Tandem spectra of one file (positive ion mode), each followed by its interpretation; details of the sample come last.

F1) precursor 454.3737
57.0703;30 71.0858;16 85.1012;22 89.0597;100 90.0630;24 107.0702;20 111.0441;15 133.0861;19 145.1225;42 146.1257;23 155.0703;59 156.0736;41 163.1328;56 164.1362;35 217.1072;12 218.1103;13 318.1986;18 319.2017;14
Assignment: C23H52NO7+; most likely C23H48O7 as [M+NH4]+. No structure assigned. A better scan would help confirm this. (p = 0.92). Eluted at 5.4 min.
Possible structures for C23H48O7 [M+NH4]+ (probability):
- 15% CCCCCCCCCCOCC(C)OCCOCCOCCOCCOCCO (in silico)
- 85% other
Peak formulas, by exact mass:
- 57.0703: C4H9+
- 71.0858: C5H11+
- 85.1012: C6H13+
- 89.0597: C4H9O2+
- 107.0702: C4H11O3+
- 111.0441: C6H7O2+
- 133.0861: C6H13O3+
- 145.1225: C8H17O2+
- 155.0703: C8H11O3+
- 163.1328: C8H19O3+
- 217.1072: C10H17O5+

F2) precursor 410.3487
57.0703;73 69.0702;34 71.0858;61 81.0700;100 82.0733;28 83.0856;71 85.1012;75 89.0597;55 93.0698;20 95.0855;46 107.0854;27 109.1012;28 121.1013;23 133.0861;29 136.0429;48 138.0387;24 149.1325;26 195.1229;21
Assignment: C21H48NO6+; most likely C21H44O6 as [M+NH4]+. No structure assigned. A better scan would help confirm this. (p = 0.82). Eluted at 5.4 min.
Possible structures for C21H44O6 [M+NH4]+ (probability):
- 7% CCCCCCCCCCOCC(C)OCCOCCOCCOCCO (in silico)
- 4% CCCCCCCCCCOCCCOCCOCCOCCOCCO (in silico)
- 89% other
Peak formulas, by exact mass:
- 57.0703: C4H9+
- 69.0702: C5H9+
- 71.0858: C5H11+
- 81.0700: C6H9+
- 83.0856: C6H11+
- 85.1012: C6H13+
- 93.0698: C7H9+
- 95.0855: C7H11+
- 107.0854: C8H11+
- 109.1012: C8H13+
- 121.1013: C9H13+
- 149.1325: C11H17+
- 195.1229: C8H19O5+

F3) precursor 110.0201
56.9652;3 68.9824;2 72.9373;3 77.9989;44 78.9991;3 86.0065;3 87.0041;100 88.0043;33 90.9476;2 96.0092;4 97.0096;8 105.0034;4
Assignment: Reads as magnesium adduct ion (MgC2H4N3O+). (p = 0.91). Eluted at 5.4 min.

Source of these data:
Sample origin: Mus sp.
Instrument: Q Exactive
Material: small intestine lumen contents
Title: Mice GI lumen contents
